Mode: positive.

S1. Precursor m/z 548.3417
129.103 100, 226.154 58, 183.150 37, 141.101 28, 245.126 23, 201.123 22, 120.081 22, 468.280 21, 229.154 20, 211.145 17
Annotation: No formula scored well. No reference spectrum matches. Eluted at 197 s.

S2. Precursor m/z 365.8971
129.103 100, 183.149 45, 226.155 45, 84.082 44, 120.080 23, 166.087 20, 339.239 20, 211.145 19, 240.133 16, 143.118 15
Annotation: Small ions: 84.082 C5H10N+. Often a marker: 84.082 (lysine or pipecolate immonium); isomers are possible. No formula scored well. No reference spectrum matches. Eluted at 199 s.

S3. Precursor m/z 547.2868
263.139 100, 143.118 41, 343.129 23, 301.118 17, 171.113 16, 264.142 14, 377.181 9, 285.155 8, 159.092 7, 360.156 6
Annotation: Ranked ion formulas (unconfirmed): C25H43N2O11+, score 0.24; C29H43N2O6S+, score 0.09. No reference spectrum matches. Eluted at 208 s.

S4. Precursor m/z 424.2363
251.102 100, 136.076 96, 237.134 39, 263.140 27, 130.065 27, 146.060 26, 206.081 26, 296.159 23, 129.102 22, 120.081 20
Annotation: No formula scored well. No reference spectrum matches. Eluted at 211 s.

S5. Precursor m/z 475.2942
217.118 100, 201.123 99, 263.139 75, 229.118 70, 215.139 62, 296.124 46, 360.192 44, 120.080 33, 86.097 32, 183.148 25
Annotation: Small ions: 86.097 C5H12N+. No formula scored well. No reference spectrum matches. Eluted at 212 s.

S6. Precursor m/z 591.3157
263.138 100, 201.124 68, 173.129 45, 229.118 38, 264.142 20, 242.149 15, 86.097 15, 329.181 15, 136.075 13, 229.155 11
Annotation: Likely formula C29H43N5O8 ([M+H]+, ion C29H44N5O8+). The selected precursor is its M+1 isotope peak. Estimated probability 0.71. Eluted at 214 s.

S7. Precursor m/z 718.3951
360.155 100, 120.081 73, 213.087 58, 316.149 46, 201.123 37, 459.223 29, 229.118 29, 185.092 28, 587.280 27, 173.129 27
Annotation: Tentative composition C38H52N7O7+. This ion alone may not settle the call. Estimated probability 0.60. Eluted at 226 s.
Peak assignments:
- m/z 120.081 C8H10N+
- m/z 173.129 C8H17N2O2+
- m/z 185.092 C8H13N2O3+
- m/z 201.123 C9H17N2O3+

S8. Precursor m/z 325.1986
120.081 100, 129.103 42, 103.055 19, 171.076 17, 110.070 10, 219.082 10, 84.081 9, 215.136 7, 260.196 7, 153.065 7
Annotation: Small ions: 84.081 C5H10N+. No formula scored well. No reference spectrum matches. Eluted at 228 s.

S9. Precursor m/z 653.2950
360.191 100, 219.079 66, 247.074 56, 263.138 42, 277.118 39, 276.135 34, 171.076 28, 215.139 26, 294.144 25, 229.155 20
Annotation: Tentative composition C37H41N4O7+. This spectrum alone may not be enough to confirm it. Estimated probability 0.56. Eluted at 229 s.
Peak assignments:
- m/z 171.076 C7H11N2O3+
- m/z 215.139 C10H19N2O3+
- m/z 219.079 C16H11O+
- m/z 229.155 C11H21N2O3+
- m/z 276.135 C14H18N3O3+
- m/z 277.118 C14H17N2O4+
- m/z 294.144 C14H20N3O4+
- m/z 360.191 C19H26N3O4+

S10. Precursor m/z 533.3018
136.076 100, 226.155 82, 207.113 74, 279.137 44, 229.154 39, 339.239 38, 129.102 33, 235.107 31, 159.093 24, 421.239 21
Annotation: No formula scored well. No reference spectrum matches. Eluted at 230 s.

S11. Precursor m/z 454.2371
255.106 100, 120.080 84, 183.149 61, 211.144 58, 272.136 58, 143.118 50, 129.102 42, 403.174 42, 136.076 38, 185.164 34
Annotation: No formula scored well. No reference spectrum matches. Eluted at 236 s.

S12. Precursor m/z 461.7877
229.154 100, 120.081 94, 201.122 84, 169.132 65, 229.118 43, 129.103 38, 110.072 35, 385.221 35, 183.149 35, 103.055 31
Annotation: No formula scored well. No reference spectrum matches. Eluted at 241 s.

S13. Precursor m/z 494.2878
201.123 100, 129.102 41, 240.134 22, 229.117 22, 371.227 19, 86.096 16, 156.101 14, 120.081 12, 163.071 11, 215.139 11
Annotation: Small ions: 86.096 C5H12N+. Often a marker: 86.096 (leucine or isoleucine immonium); isomers are possible. No formula scored well. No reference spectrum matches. Eluted at 243 s.

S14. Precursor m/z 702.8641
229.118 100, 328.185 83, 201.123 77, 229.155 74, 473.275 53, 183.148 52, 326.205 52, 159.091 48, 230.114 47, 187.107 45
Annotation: No formula scored well. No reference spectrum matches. Eluted at 244 s.

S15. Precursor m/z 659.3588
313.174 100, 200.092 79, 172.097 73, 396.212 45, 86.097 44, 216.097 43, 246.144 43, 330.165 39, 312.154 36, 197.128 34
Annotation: Small ions: 86.097 C5H12N+. Often a marker: 86.097 (leucine or isoleucine immonium); isomers are possible. No formula scored well. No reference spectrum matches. Eluted at 247 s.

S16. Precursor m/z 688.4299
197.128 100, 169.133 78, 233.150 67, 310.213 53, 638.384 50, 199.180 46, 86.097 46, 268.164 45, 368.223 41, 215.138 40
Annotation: Small ions: 86.097 C5H12N+. Often a marker: 86.097 (leucine or isoleucine immonium); isomers are possible. No formula scored well. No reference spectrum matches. Eluted at 250 s.

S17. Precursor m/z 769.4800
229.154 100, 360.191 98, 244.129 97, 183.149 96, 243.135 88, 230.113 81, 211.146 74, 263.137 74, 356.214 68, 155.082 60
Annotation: No formula scored well. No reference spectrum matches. Eluted at 251 s.

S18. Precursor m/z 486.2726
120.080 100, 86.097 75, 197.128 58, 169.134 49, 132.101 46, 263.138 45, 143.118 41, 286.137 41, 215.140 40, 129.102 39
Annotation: Small ions: 86.097 C5H12N+. No formula scored well. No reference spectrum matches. Eluted at 255 s.

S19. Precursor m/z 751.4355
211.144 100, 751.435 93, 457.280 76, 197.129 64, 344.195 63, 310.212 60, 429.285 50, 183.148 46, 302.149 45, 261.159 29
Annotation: No formula scored well. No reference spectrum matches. Eluted at 257 s.

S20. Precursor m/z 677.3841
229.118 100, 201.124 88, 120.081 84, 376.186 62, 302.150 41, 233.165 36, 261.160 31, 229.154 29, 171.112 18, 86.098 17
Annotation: Small ions: 86.098 C5H12N+. Often a marker: 86.098 (leucine or isoleucine immonium); isomers are possible. No formula scored well. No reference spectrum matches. Eluted at 260 s.

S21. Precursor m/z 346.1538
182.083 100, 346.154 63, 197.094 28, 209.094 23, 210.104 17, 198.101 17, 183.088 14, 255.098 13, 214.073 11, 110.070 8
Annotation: Likely formula C21H19N3O2 ([M+H]+, ion C21H20N3O2+). Estimated probability 0.71. Eluted at 263 s.
Peak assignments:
- m/z 110.070 C5H8N3+
- m/z 198.101 C12H12N3+
- m/z 346.154 precursor

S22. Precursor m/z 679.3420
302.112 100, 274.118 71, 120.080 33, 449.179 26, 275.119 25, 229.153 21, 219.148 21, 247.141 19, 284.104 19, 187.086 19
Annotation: No formula scored well. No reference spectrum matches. Eluted at 271 s.

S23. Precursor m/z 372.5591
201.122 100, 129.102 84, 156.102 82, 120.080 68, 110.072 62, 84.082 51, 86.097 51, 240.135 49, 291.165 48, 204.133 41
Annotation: Small ions: 86.097 C5H12N+, 84.082 C5H10N+. Often a marker: 86.097 (leucine or isoleucine immonium), 84.082 (lysine or pipecolate immonium); isomers are possible. No formula scored well. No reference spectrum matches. Eluted at 271 s.

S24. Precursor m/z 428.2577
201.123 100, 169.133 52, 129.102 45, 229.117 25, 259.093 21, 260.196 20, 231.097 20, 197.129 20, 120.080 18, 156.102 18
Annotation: Ranked ion formulas (unconfirmed): C21H38N3O4S+, score 0.12. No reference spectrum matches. Eluted at 273 s.

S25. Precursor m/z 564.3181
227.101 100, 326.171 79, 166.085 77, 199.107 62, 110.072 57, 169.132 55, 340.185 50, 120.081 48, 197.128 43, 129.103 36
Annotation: No formula scored well. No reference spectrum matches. Eluted at 276 s.

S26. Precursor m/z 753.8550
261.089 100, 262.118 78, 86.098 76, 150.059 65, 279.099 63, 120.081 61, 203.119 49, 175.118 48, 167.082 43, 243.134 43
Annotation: Small ions: 86.098 C5H12N+. Often a marker: 86.098 (leucine or isoleucine immonium); isomers are possible. No formula scored well. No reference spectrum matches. Eluted at 278 s.

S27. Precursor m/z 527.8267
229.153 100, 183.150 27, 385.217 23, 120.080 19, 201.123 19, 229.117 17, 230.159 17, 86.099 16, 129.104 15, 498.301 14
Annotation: Small ions: 129.104 C6H13N2O+. No formula scored well. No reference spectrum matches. Eluted at 280 s.

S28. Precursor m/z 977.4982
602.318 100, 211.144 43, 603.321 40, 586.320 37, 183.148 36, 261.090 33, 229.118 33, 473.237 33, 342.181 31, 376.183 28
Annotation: No formula scored well. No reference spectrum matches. Eluted at 284 s.

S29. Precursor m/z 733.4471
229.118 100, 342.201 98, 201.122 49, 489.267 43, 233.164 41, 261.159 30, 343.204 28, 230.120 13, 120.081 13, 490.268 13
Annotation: Tentative composition C37H61N6O9+. Estimated probability 0.58. Eluted at 289 s.
Peak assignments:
- m/z 120.081 C8H10N+
- m/z 201.122 C9H17N2O3+
- m/z 233.164 C14H21N2O+
- m/z 261.159 C15H21N2O2+
Possible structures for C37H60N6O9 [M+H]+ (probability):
- CC(C)CC(N)C(=O)NC(CC(=O)O)C(=O)NC(CC(C)C)C(=O)NC(CC(C)C)C(=O)NC(Cc1ccccc1)C(=O)NC(CC(C)C)C(=O)O (31%)
- CCC(C)C(NC(=O)C(CC(=O)O)NC(=O)C(N)CC(C)C)C(=O)NC(CC(C)C)C(=O)NC(Cc1ccccc1)C(=O)NC(CC(C)C)C(=O)O (14%)
- something else (55%)

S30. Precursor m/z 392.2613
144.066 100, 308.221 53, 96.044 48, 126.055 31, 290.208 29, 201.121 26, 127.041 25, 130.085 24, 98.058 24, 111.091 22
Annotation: Likely formula C19H37NO7 ([M+H]+, ion C19H38NO7+). A better scan would help confirm this. Estimated probability 0.88. Eluted at 299 s.
Peak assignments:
- m/z 96.044 C5H6NO+
- m/z 126.055 C6H8NO2+
- m/z 130.085 C6H12NO2+
- m/z 144.066 C6H10NO3+
- m/z 308.221 C18H30NO3+
Possible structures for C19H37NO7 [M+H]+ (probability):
- CCCCCCCCCCC(O)CC(=O)NC1C(O)OC(CO)C(O)C1O (in silico) (9%)
- CCCCCCCCCCCCOC(=O)NC1C(O)OC(CO)C(O)C1O (3%)
- something else (88%)

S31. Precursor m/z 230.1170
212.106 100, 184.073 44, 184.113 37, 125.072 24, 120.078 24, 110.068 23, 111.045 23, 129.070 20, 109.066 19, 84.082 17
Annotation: Losses from the precursor: H2O to 212.106, CH2O2 to 184.113. Small ions: 125.072 C6H9N2O+, 84.082 C5H10N+. Often a marker: 84.082 (lysine or pipecolate immonium); isomers are possible. No formula scored well. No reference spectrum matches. Eluted at 299 s.

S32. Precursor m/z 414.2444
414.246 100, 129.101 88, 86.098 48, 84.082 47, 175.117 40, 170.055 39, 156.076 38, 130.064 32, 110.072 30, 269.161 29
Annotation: Small ions: 86.098 C5H12N+, 84.082 C5H10N+. Often a marker: 86.098 (leucine or isoleucine immonium), 84.082 (lysine or pipecolate immonium); isomers are possible. No formula scored well. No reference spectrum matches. Eluted at 302 s.

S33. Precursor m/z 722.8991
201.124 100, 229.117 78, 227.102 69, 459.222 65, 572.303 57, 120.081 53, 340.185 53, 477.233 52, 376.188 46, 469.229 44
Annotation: No formula scored well. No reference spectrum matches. Eluted at 311 s.

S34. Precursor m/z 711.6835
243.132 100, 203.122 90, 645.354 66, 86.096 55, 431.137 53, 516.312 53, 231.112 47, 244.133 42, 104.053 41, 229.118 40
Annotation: Small ions: 86.096 C5H12N+. Often a marker: 86.096 (leucine or isoleucine immonium); isomers are possible. No formula scored well. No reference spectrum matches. Eluted at 313 s.

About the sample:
Source given for the study: environmental samples
Acquired on: maXis
Preparation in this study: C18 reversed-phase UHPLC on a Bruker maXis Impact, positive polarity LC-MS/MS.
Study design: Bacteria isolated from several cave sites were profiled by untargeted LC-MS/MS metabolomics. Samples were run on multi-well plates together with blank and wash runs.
Setting: cave
Material: bacterial isolate
Data set: Cave Bacteria Metabolic Profiling
